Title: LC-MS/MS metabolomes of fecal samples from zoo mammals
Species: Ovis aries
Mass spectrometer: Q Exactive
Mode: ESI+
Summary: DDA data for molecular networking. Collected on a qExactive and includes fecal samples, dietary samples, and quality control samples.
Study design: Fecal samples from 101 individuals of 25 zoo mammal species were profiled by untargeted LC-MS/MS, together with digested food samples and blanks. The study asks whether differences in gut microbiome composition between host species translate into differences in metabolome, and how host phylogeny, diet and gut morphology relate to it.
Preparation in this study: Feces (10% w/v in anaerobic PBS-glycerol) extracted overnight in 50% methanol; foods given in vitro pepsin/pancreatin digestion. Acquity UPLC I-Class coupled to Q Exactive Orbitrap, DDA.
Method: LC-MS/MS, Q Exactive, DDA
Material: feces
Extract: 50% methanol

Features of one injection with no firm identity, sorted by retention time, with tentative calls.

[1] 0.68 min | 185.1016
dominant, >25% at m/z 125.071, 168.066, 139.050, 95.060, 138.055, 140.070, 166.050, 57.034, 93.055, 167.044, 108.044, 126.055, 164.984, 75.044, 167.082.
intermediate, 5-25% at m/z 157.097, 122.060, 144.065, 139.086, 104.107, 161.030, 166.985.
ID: Low-mass fragments fit 157.097 C7H13N2O2+, 140.070 C7H10NO2+, 139.086 C7H11N2O+, 139.050 C6H7N2O2+, 138.055 C7H8NO2+, 126.055 C6H8NO2+, 125.071 C6H9N2O+, 108.044 C6H6NO+, 95.060 C5H7N2+, 93.055 C3H9O3+, 57.034 C3H5O+. No formula scored well. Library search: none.

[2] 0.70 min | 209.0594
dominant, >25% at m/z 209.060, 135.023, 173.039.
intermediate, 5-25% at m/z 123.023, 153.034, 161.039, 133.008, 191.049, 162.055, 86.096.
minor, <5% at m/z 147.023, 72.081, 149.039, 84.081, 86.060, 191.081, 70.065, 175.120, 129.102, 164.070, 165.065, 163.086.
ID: Probably not a sample metabolite as such: calcium adduct ion, CaC8H13N2O2+. A better scan would help confirm this. Confidence 0.69.

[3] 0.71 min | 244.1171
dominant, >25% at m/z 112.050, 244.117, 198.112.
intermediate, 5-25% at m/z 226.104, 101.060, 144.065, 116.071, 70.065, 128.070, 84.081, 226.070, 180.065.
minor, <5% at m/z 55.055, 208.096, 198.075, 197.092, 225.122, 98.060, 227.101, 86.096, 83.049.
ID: Composition C11H18NO5+; not identified further. Another ion of the same compound would help confirm this.

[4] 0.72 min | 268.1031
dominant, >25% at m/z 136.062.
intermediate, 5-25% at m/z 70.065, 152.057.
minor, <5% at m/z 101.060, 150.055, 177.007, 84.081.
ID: [M+H]+ of C10H13N5O4, probably Adenosine, Nc1ncnc2c1ncn2C1OC(CO)C(O)C1O. Likely class: Purine nucleosides. Confidence 0.71.
Chance of each structure for C10H13N5O4 [M+H]+: 71% Adenosine, Nc1ncnc2c1ncn2C1OC(CO)C(O)C1O; 29% not listed
Peaks: 70.065 C4H8N+; 136.062 C5H6N5+ protonated adenine; 152.057 C5H6N5O+

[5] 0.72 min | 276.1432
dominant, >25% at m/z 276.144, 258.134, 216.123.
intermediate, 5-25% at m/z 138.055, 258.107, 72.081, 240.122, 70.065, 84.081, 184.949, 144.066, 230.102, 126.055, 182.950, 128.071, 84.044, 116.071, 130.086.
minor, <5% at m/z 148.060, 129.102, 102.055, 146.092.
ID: Ion C12H22NO6+, likely [M+H]+ of C12H21NO6; structure open. Confidence 0.84.
Peaks: 70.065 C4H8N+; 72.081 C4H10N+; 84.044 C4H6NO+; 84.081 C5H10N+; 102.055 C4H8NO2+; 116.071 C5H10NO2+; 126.055 C6H8NO2+; 128.071 C6H10NO2+; 130.086 C6H12NO2+; 138.055 C7H8NO2+; 144.066 C6H10NO3+; 148.060 C5H10NO4+; 216.123 C10H18NO4+ loss of C2H4O2; 230.102 C10H16NO5+ loss of C2H6O; 258.134 C12H20NO5+ loss of H2O; 276.144 C12H22NO6+ precursor

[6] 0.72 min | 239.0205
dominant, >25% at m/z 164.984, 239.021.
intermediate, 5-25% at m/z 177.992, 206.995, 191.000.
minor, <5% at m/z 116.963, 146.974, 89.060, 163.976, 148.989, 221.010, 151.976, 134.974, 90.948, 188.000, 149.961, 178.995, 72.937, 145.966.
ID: Probably not a sample metabolite as such: iron adduct ion, FeC6H15O6+. Confidence 0.93.

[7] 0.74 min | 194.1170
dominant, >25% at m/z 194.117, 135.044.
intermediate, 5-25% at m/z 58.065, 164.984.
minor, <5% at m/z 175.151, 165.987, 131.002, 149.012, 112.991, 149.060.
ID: Best ion formula, uncertain: C11H16NO2+. Confidence 0.64.
Chance of each structure for C11H16NO2 [M]+: 30% (4-carboxyphenyl)methyl-trimethylazanium, C[N+](C)(C)Cc1ccc(C(=O)O)cc1; 20% (3-carboxyphenyl)methyl-trimethylazanium, C[N+](C)(C)Cc1cccc(C(=O)O)c1; 50% not listed
Peaks: 58.065 C3H8N+; 135.044 C8H7O2+ loss of C3H9N; 194.117 C11H16NO2+ precursor

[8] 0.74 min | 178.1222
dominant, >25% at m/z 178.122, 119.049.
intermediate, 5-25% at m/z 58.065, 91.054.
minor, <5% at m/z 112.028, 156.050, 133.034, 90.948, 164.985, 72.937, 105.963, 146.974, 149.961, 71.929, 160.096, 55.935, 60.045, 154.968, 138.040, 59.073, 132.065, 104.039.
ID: Ion C11H16NO+, likely [M+H]+ of C11H15NO; structure open. Confidence 0.89.
Peaks: 58.065 C3H8N+; 60.045 C2H6NO+; 91.054 C7H7+ loss of C4H9NO; 119.049 C8H7O+ loss of C3H9N; 178.122 C11H16NO+ precursor

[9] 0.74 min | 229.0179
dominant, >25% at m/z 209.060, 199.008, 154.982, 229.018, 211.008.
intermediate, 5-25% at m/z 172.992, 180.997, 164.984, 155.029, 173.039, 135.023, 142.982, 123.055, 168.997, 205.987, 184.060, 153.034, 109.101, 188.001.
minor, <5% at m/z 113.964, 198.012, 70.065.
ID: Losses from the precursor: H2O to 211.008, CH2O to 199.008. No formula scored well. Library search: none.

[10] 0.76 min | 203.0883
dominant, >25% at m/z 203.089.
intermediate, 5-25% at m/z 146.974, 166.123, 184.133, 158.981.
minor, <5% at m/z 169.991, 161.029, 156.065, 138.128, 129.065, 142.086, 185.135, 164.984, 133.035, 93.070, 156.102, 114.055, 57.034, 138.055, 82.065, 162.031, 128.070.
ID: Composition C7H16NaO5+; not identified further. Another ion of the same compound would help confirm this.

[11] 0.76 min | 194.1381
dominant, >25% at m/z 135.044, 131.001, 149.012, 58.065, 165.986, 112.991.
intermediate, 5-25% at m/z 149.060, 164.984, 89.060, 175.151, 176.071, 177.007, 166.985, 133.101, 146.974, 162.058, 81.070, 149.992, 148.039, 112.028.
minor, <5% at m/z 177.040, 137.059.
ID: Best ion formula, uncertain: C8H20NO4+.

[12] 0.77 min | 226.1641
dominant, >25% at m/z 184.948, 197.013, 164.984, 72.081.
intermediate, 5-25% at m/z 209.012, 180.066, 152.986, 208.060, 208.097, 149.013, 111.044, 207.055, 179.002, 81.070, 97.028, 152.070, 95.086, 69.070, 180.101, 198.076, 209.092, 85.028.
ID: Low-mass fragments fit 95.086 C7H11+, 81.070 C6H9+, 72.081 C4H10N+, 69.070 C5H9+. No formula scored well. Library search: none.

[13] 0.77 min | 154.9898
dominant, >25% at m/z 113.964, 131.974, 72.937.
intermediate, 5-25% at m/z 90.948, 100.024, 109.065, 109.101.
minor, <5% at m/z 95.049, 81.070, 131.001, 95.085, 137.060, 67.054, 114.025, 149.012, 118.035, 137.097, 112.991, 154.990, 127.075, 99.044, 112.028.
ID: Reads as inorganic or metal-containing ion. Confidence 0.80.

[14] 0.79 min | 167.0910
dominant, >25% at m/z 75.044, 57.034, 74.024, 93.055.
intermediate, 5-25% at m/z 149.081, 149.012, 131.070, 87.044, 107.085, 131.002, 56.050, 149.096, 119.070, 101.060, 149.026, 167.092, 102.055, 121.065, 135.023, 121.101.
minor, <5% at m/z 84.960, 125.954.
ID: [M+H]+ of C6H14O5, probably Diglycerol, OCC(O)COCC(O)CO. Likely class: Glycerolipids. Confidence 0.74.
Chance of each structure for C6H14O5 [M+H]+: 74% Diglycerol, OCC(O)COCC(O)CO; 26% not listed
Peaks: 57.034 C3H5O+; 75.044 C3H7O2+ loss of C3H8O3; 87.044 C4H7O2+ loss of C2H8O3; 93.055 C3H9O3+ loss of C3H6O2; 101.060 C5H9O2+ loss of CH6O3; 119.070 C5H11O3+ loss of CH4O2; 131.070 C6H11O3+ loss of 2 H2O; 149.081 C6H13O4+ loss of H2O; 167.092 C6H15O5+ precursor

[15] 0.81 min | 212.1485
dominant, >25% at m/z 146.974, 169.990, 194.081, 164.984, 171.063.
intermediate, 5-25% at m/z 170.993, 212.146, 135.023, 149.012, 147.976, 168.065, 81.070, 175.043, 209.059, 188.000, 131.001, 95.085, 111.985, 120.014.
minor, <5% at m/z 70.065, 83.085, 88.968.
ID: Best ion formula, uncertain: C8H22NO5+. Another ion of the same compound would help confirm this. Some main peaks are unassigned, so the spectrum may be mixed.

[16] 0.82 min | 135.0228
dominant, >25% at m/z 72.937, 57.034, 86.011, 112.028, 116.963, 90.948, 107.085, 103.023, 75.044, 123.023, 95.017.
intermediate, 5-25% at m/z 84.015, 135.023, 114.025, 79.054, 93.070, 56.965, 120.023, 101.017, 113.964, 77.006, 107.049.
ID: Low-mass fragments fit 75.044 C3H7O2+, 57.034 C3H5O+. No formula scored well. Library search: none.

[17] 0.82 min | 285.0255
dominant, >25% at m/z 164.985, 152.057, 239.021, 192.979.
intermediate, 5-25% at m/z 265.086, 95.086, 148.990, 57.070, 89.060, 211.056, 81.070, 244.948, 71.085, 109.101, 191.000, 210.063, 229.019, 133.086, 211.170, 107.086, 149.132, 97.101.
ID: Probably not a sample metabolite as such: iron adduct ion, FeC7H17O8+. A better scan would help confirm this. Confidence 0.74.

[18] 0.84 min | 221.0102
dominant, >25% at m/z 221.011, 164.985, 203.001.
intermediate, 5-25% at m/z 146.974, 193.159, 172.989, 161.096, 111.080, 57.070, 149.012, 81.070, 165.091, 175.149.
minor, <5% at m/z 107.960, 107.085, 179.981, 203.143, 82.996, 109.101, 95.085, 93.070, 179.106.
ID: Probably not a sample metabolite as such: iron adduct ion, FeC6H13O5+. Confidence 0.71.

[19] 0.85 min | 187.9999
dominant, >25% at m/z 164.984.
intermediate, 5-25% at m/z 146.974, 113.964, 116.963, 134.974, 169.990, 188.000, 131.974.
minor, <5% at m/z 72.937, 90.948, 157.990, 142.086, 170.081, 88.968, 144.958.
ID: Reads as inorganic or metal-containing ion. Confidence 0.80.

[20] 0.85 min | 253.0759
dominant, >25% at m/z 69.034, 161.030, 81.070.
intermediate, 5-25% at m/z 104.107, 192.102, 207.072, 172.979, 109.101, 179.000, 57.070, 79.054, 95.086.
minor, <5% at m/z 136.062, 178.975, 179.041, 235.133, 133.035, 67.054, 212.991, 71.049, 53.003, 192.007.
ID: Losses from the precursor: CH2O2 to 207.072. Low-mass fragments fit 109.101 C8H13+, 95.086 C7H11+, 81.070 C6H9+, 79.054 C6H7+, 69.034 C4H5O+, 57.070 C4H9+. No formula scored well. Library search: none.

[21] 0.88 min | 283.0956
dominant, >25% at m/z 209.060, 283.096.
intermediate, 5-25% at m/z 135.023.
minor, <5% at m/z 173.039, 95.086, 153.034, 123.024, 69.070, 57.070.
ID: Best ion formula, uncertain: C17H15O4+. The call may need more than this one scan. Confidence 0.65.
Peaks: 209.060 C14H9O2+ loss of C3H6O2; 283.096 C17H15O4+ precursor

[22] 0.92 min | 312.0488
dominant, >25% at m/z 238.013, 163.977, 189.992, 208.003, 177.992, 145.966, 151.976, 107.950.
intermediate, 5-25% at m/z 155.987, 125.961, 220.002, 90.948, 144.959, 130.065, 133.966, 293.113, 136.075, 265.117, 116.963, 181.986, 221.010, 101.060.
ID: Probably not a sample metabolite as such: iron adduct ion, FeC9H20O8+. Confidence 0.84.
